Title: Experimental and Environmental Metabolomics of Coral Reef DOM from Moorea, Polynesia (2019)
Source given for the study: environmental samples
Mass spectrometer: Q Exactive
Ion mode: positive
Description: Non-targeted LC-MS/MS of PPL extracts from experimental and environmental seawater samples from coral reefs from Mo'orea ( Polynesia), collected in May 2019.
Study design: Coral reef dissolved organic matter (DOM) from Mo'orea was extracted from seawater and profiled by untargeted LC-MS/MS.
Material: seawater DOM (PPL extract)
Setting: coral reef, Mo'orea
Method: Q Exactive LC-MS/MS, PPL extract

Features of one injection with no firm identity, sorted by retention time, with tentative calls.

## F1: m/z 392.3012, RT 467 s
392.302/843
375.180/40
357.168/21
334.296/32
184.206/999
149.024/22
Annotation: Candidate ion formulas, none certain: C20H42NO6+ (score 0.91, explains 60%). If right, neutral C20H41NO6, [M+H]+.

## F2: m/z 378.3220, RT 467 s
378.322/995 (C20H44NO5+ (precursor))
361.203/66
361.165/142
343.192/76
343.154/110
325.181/38
315.196/28
315.160/64
297.185/29
297.148/38
269.154/30
184.206/999 (C12H26N+)
129.018/36
121.101/50 (C9H13+)
115.076/62 (C6H11O2+)
107.086/33
95.086/28
93.070/29
Annotation: Ion formula probably C20H44NO5+. Another ion of the same compound would help confirm this.

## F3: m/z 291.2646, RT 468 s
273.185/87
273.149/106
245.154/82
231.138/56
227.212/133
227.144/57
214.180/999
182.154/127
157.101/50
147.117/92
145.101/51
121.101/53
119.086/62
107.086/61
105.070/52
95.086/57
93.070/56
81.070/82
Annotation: Candidate ion formulas, none certain: C15H35N2O3+ (score 0.08, explains 64%). By mass alone: 81.070 C6H9+.

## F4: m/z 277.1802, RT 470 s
277.180/999 (C17H25O3+ (precursor))
259.170/381 (C17H23O2+ (loss of H2O))
259.134/228
245.154/245 (C16H21O2+ (loss of CH4O))
231.138/192 (C15H19O2+ (loss of C2H6O))
217.159/241 (C15H21O+ (loss of C2H4O2))
217.123/260 (C14H17O2+ (loss of C3H8O))
171.117/192 (C13H15+)
161.096/283 (C11H13O+)
157.101/226 (C12H13+)
157.050/922
145.101/204 (C11H13+)
135.117/310 (C10H15+)
133.101/295 (C10H13+)
121.101/291 (C9H13+)
119.086/269 (C9H11+)
107.086/287 (C8H11+)
93.070/235 (C7H9+)
Annotation: Composition C17H25O3+; not identified further.

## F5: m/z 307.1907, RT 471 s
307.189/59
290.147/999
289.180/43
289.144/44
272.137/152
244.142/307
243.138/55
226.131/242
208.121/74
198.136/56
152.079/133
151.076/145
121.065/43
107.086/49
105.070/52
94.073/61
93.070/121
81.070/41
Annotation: Composition C18H27O4+; not identified further. This scan alone may not settle the call. Some main peaks are unassigned, so the spectrum may be mixed.

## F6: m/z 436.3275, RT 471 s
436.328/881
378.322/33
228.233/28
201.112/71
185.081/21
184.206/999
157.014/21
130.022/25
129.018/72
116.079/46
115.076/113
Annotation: Candidate ion formulas, none certain: C22H46NO7+ (score 0.66, explains 70%). Under C22H46NO7+: main product ions: 201.112 C10H17O4+, 184.206 C12H26N+, 129.018 C5H5O4+, 115.076 C6H11O2+.

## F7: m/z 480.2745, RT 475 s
192.138/999 (C12H18NO+)
184.206/118 (C12H26N+)
119.049/255 (C8H7O+)
Annotation: Ion formula probably C27H39NNaO5+. Another ion of the same compound would help confirm this.

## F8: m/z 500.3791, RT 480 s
483.354/55 (C24H51O9+ (loss of NH3))
327.201/77 (C14H31O8+)
291.218/44
233.175/188 (C12H25O4+)
192.139/111 (C12H18NO+)
177.112/50 (C8H17O4+)
175.133/457 (C9H19O3+)
145.050/101 (C6H9O4+)
133.086/185 (C6H13O3+)
127.039/84 (C6H7O3+)
117.091/999 (C6H13O2+)
117.055/109 (C5H9O3+)
115.076/220 (C6H11O2+)
99.081/45 (C6H11O+)
97.029/45 (C5H5O2+)
89.060/240 (C4H9O2+)
85.029/204 (C4H5O2+)
83.086/74 (C6H11+)
Annotation: [M+NH4]+ of C24H50O9; probably PPG (8), CC(O)COC(C)COC(C)COC(C)COC(C)COC(C)COC(C)COC(C)CO or a near isomer. Likely class: Organooxygen compounds.
Ranked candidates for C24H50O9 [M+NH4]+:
PPG (8), CC(O)COC(C)COC(C)COC(C)COC(C)COC(C)COC(C)COC(C)CO (0.45)
CC(O)COC(C)COC(C)COC(C)COCC(C)OCC(C)OCC(C)OCC(C)O (0.11)
OCCCOCCCOCCCOCCCOCCCOCCCOCCCOCCCO (0.07)
not listed (0.37)

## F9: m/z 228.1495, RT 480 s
228.150/999 (C14H18N3+ (precursor))
193.159/141
184.112/291 (C13H14N+ (loss of CH4N2))
175.148/160
151.112/58
133.101/115 (C10H13+ (loss of C4H5N3))
129.070/124 (C10H9+ (loss of C4H9N3))
121.101/49 (C9H13+)
109.101/169 (C8H13+)
107.086/49 (C8H11+)
105.070/53 (C8H9+)
101.116/92
100.112/86 (C6H14N+)
97.101/69 (C7H13+)
95.086/252 (C7H11+)
93.070/68 (C7H9+)
83.086/71 (C6H11+)
81.070/134 (C6H9+)
Annotation: Ion formula probably C14H18N3+. This scan alone may not settle the call.

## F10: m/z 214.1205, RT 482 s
214.120/999 (C12H17NNaO+ (precursor))
197.153/82
197.117/83
186.091/198
182.089/92
179.143/121
161.133/468 (C12H17+ (loss of NNaO))
133.101/87 (C10H13+ (loss of C2H4NNaO))
121.101/422 (C9H13+ (loss of C3H4NNaO))
119.086/120 (C9H11+ (loss of C3H6NNaO))
109.101/242 (C8H13+)
105.070/165 (C8H9+)
100.112/119 (C6H14N+)
95.086/283 (C7H11+)
93.070/96 (C7H9+)
93.058/129 (C6H7N+•)
91.054/59 (C7H7+)
81.070/217 (C6H9+)
Annotation: Ion C12H17NNaO+, likely [M+Na]+ of C12H17NO; structure open.

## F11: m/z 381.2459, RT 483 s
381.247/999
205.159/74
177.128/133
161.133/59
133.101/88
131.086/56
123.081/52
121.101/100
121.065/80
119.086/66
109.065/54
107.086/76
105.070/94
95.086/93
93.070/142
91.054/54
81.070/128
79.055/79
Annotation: Candidate ion formulas, none certain: C22H37O3S+ (score 0.53, explains 100%). Under C22H37O3S+: fragment formulas: 205.159 C14H21O+, 177.128 C12H17O+, 161.133 C12H17+, 133.101 C10H13+, 131.086 C10H11+, 123.081 C8H11O+, 121.101 C9H13+, 121.065 C8H9O+, 119.086 C9H11+, 109.065 C7H9O+, 107.086 C8H11+, 105.070 C8H9+, 95.086 C7H11+, 93.070 C7H9+, 91.054 C7H7+, 81.070 C6H9+, 79.055 C6H7+.

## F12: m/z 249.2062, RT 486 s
231.138/177
231.103/74
203.143/116
203.106/71
189.128/105
189.091/76
175.133/84 (C9H19O3+ (loss of C4H10O))
173.154/285 (C10H21O2+ (loss of C3H8O2))
119.086/78 (C9H11+)
117.091/999 (C6H13O2+)
115.112/207 (C7H15O+)
115.076/80 (C6H11O2+)
109.065/129 (C7H9O+)
107.086/88 (C8H11+)
101.096/227 (C6H13O+)
99.081/114 (C6H11O+)
93.070/68 (C7H9+)
81.070/83 (C6H9+)
Annotation: Ion C13H29O4+, likely [M+H]+ of C13H28O4; structure open. Likely class: Organooxygen compounds.

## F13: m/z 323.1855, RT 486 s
305.175/356 (C18H25O4+ (loss of H2O))
291.159/303 (C17H23O4+ (loss of CH4O))
287.165/465 (C18H23O3+ (loss of 2 H2O))
273.149/680 (C17H21O3+ (loss of CH6O2))
259.170/313 (C17H23O2+ (loss of CH2O2 + H2O))
255.138/570 (C17H19O2+ (loss of CH8O3))
245.154/616 (C16H21O2+ (loss of C2H6O3))
231.102/555
227.143/927 (C16H19O+ (loss of C2H8O4))
216.982/999
199.148/502 (C15H19+)
185.133/682 (C14H17+)
172.956/308
159.117/461 (C12H15+)
157.101/400 (C12H13+)
145.101/569 (C11H13+)
143.086/333 (C11H11+)
133.101/386 (C10H13+)
Annotation: Ion C18H27O5+, likely [M+H]+ of C18H26O5; structure open.

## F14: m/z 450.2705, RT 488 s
415.234/612 (C21H35O8+ (loss of H2O + NH3))
397.224/185 (C21H33O7+ (loss of 2 H2O + NH3))
245.139/430 (C12H21O5+)
227.128/999 (C12H19O4+)
189.112/396 (C9H17O4+)
171.102/148 (C9H15O3+)
153.091/54 (C9H13O2+)
143.107/34
135.081/49 (C9H11O+)
125.096/410 (C8H13O+)
111.081/22
109.101/26
107.086/82 (C8H11+)
97.101/253 (C7H13+)
93.070/39
83.086/68 (C6H11+)
81.070/31
79.055/33
Annotation: Ion formula probably C21H40NO9+.

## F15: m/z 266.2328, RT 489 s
249.206/808 (C13H29O4+ (loss of NH3))
249.153/54
248.200/56
248.165/531
231.138/51
175.133/156
173.154/398 (C10H21O2+ (loss of C3H11NO2))
166.086/408
117.091/999 (C6H13O2+)
115.112/492 (C7H15O+)
101.096/207 (C6H13O+)
100.112/98
99.081/70 (C6H11O+)
97.101/49 (C7H13+)
95.086/191 (C7H11+)
93.070/98 (C7H9+)
83.086/112 (C6H11+)
75.100/99
Annotation: Tentatively Tri(propylene glycol) butyl ether, CCCCOCC(C)OCC(C)OCC(C)O or a related isomer (C13H28O4, [M+NH4]+). Likely class: Organooxygen compounds.

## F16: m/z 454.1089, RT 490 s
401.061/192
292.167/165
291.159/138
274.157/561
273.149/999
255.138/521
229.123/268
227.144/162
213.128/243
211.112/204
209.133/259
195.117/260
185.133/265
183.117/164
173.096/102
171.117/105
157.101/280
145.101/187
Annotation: By mass alone: 171.117 C13H15+, 157.101 C12H13+, 145.101 C11H13+.

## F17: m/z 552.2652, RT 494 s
431.191/24
363.165/72 (C16H27O9+)
345.155/127 (C16H25O8+)
277.128/99 (C12H21O7+)
259.118/290 (C12H19O6+)
241.107/114 (C12H17O5+)
191.092/126 (C8H15O5+)
173.081/245 (C8H13O4+)
155.070/999 (C8H11O3+)
105.055/76 (C4H9O3+)
87.044/415 (C4H7O2+)
Annotation: [M+NH4]+ of C24H38O13, probably CC(O)CC(=O)OC(C)CC(=O)OC(C)CC(=O)OC(C)CC(=O)OC(C)CC(=O)OC(C)CC(=O)O. Likely class: Carboxylic acids and derivatives.
Ranked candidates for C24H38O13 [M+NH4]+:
CC(O)CC(=O)OC(C)CC(=O)OC(C)CC(=O)OC(C)CC(=O)OC(C)CC(=O)OC(C)CC(=O)O (0.76)
not listed (0.24)

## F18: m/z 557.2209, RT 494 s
557.221/999 (C24H38NaO13+ (precursor))
471.185/88 (C20H32NaO11+ (loss of C4H6O2))
453.174/119 (C20H30NaO10+)
385.147/152 (C16H26NaO9+)
367.137/271 (C16H24NaO8+)
299.111/210 (C12H20NaO7+)
281.100/476 (C12H18NaO6+)
271.189/11
213.074/148 (C8H14NaO5+)
195.063/289 (C8H12NaO4+)
127.037/15
99.044/10
89.060/10
Annotation: [M+Na]+ of C24H38O13, probably CC(O)CC(=O)OC(C)CC(=O)OC(C)CC(=O)OC(C)CC(=O)OC(C)CC(=O)OC(C)CC(=O)O. Likely class: Carboxylic acids and derivatives.
Ranked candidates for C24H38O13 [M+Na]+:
CC(O)CC(=O)OC(C)CC(=O)OC(C)CC(=O)OC(C)CC(=O)OC(C)CC(=O)OC(C)CC(=O)O (0.79)
not listed (0.21)

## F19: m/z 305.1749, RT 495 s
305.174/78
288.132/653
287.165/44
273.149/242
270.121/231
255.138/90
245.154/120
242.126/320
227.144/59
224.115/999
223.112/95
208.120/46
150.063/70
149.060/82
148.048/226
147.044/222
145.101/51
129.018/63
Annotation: Composition C18H25O4+; not identified further. This scan alone may not settle the call. Some main peaks are unassigned, so the spectrum may be mixed.

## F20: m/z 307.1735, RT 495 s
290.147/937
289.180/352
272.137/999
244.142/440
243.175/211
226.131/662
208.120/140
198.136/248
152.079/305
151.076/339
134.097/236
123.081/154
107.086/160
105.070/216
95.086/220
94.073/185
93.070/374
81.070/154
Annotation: Candidate ion formulas, none certain: C13H24N4NaO3+ (score 0.27, explains 81%). Neutral losses: NH3 to 290.147, H2O + NH3 to 272.137. By mass alone: 151.076 C9H11O2+, 134.097 C9H12N+, 123.081 C8H11O+, 107.086 C8H11+, 105.070 C8H9+, 95.086 C7H11+, 93.070 C7H9+, 81.070 C6H9+.

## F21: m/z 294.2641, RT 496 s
277.144/250
276.200/60
276.165/62
259.170/99
259.134/133
249.207/916 (C13H29O4+ (loss of C2H7N))
231.138/96
173.154/999
171.138/196
165.091/96
159.117/59
157.050/249
137.096/62 (C9H13O+)
117.091/306 (C6H13O2+)
115.112/801 (C7H15O+)
107.086/60 (C8H11+)
97.101/76 (C7H13+)
81.070/68 (C6H9+)
Annotation: Ion C15H36NO4+, likely [M+NH4]+ of C15H32O4; structure open.
Ranked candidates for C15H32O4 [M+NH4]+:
1-[2-[2-(2-ethoxypropoxy)propoxy]propoxy]butane, CCCCOCC(C)OCC(C)OCC(C)OCC (0.11)
not listed (0.89)

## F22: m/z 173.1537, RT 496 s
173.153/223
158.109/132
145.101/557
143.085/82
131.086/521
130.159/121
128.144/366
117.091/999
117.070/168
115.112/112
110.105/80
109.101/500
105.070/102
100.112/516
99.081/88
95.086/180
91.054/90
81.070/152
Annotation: Ion C10H21O2+, likely [M+H]+ of C10H20O2; structure open.

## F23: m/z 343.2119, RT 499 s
269.175/93 (C15H25O4+ (loss of C3H6O2))
243.100/159
171.102/235 (C9H15O3+)
155.107/686 (C9H15O2+)
153.091/999 (C9H13O2+)
143.011/161
137.096/346 (C9H13O+)
127.112/170 (C8H15O+)
125.096/613 (C8H13O+)
115.076/200 (C6H11O2+)
111.117/117 (C8H15+)
111.044/310 (C6H7O2+)
109.101/684 (C8H13+)
99.081/195 (C6H11O+)
98.984/203
97.029/89 (C5H5O2+)
95.086/136 (C7H11+)
83.086/93 (C6H11+)
Annotation: Ion C18H31O6+, likely [M+H]+ of C18H30O6; structure open.

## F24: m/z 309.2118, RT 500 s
309.211/999 (C16H29N4S+ (precursor))
292.163/214
291.196/28
291.160/25
274.152/67
273.185/22
246.157/117
228.147/31
227.133/801 (C10H19N4S+ (loss of C6H10))
157.080/25
154.094/47
153.091/54
152.079/23
151.076/30
145.054/440 (C4H9N4S+)
107.086/26
93.070/29
83.086/23
Annotation: Ion formula probably C16H29N4S+.

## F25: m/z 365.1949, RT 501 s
365.196/999 (C20H29O6+ (precursor))
347.186/127 (C20H27O5+ (loss of H2O))
301.181/82 (C19H25O3+ (loss of CH2O2 + H2O))
279.121/640
265.082/412
247.071/236
227.144/114 (C16H19O+)
159.117/82 (C12H15+)
146.982/366
145.102/111 (C11H13+)
131.086/115 (C10H11+)
121.101/101 (C9H13+)
119.086/94 (C9H11+)
109.065/85 (C7H9O+)
107.086/98 (C8H11+)
95.086/105 (C7H11+)
93.070/108 (C7H9+)
81.070/87 (C6H9+)
Annotation: Ion C20H29O6+, likely [M+H]+ of C20H28O6; structure open. This scan alone may not settle the call.
